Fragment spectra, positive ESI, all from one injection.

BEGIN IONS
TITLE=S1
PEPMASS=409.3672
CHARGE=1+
108.0133 4
160.0924 4
162.9109 4
182.8141 4
204.8036 4
205.0618 10
205.0715 27
205.0880 8
243.2114 8
249.8534 4
251.2861 4
261.2214 22
279.2320 100 C18H31O2+
283.8400 5
284.0696 16
297.2418 12 C18H33O3+
322.2738 4
346.0267 4
389.4592 4
END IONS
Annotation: Likely formula C26H48O3 ([M+H]+, ion C26H49O3+). It comes off at 34.4 min.

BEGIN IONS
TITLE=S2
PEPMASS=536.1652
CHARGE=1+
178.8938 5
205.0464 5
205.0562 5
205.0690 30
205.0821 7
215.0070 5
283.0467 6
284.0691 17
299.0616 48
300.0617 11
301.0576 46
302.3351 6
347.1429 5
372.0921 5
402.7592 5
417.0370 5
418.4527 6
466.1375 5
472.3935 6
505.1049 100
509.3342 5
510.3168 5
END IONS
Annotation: Reads as siloxane background ion. This scan alone may not settle the call. It comes off at 34.3 min.

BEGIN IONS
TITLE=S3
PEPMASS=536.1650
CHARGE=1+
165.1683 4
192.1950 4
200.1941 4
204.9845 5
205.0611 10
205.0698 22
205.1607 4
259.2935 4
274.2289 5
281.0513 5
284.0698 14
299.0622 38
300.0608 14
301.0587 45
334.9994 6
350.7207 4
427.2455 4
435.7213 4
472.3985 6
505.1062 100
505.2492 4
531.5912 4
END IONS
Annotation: Reads as siloxane background ion. This scan alone may not settle the call. It comes off at 34.2 min.

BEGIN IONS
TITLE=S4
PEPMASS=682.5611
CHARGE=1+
205.0646 5 C15H9O+
205.0750 20
205.0919 4
205.1602 5
258.7753 3
284.0701 13
320.2309 3
334.9855 6
345.3227 3
409.2935 17
411.3105 50 C24H43O5+
416.4651 3
420.7358 4
549.4872 100 C35H65O4+
558.3608 3
565.4384 3
616.9995 4
626.3536 3
645.9534 5
END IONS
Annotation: Tentatively CCCCCCCCC=CCCCCCCCC(=O)OCC(COC(=O)O)OC(=O)CCCCCCCC=CCCCCCCCC or a related isomer (C40H72O7, [M+NH4]+). Likely class: Glycerolipids. It comes off at 33.9 min.

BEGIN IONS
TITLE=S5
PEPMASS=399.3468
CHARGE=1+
101.0596 12 C5H9O2+
102.0902 5
111.0443 26 C6H7O2+
129.0549 100 C6H9O3+
130.0692 5
134.8389 5
165.8064 6
205.0594 11
205.0691 36
205.0828 8
241.1799 52 C14H25O3+
259.1904 9 C14H27O4+
269.2115 31 C16H29O3+
274.2127 6
284.0700 20
292.8031 5
329.0045 7
341.8220 5
373.2490 5
END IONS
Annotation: Tentatively 6-O-(2-ethylhexyl) 1-O-(8-methylnonyl) hexanedioate, CCCCC(CC)COC(=O)CCCCC(=O)OCCCCCCCC(C)C or a related isomer (C24H46O4, [M+H]+). It comes off at 33.7 min.

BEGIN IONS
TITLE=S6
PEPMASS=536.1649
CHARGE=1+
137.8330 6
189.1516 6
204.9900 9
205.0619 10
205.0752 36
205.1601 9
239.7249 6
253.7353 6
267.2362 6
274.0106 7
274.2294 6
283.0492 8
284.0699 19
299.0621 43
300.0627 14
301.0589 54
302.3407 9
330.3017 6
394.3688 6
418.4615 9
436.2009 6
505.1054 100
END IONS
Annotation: Reads as siloxane background ion. This scan alone may not settle the call. It comes off at 33.6 min.

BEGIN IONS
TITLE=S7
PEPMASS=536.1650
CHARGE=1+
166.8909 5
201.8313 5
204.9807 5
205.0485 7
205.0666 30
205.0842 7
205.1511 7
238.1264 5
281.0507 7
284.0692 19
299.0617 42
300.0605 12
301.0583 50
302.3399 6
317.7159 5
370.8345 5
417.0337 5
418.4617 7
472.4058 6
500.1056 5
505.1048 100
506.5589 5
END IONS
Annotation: Reads as siloxane background ion. This scan alone may not settle the call. It comes off at 33.7 min.

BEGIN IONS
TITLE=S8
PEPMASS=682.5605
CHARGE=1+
205.0488 4
205.0709 22 C8H13O6+
205.0897 5
218.8794 4
241.7950 3
268.9978 4
279.1598 4
284.0688 12
289.2242 4
354.3695 3
385.1278 3
409.2949 16 C24H41O5+
411.3102 46 C24H43O5+
424.2180 4
472.4117 6
549.4872 100 C35H65O4+
582.4717 3
585.3759 4
617.0285 4
621.2075 4
645.9443 7
672.1855 3
END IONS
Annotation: Tentatively CCCCCCCCC=CCCCCCCCC(=O)OCC(COC(=O)O)OC(=O)CCCCCCCC=CCCCCCCCC or a related isomer (C40H72O7, [M+NH4]+). Likely class: Glycerolipids. It comes off at 34.4 min.

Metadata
Source: Chlorella sorokiniana
Instrument: LTQ Orbitrap
Preparation in this study: Microalgal cultures extracted with ethyl acetate, methanol, butanol, butanol:dichloromethane (1:1) or acetonitrile; analysed by LC-MS on an LTQ Orbitrap.
This injection: extract: methanol; material: culture
Study: Thesis - Chapter 3: Extraction Solvent
Repository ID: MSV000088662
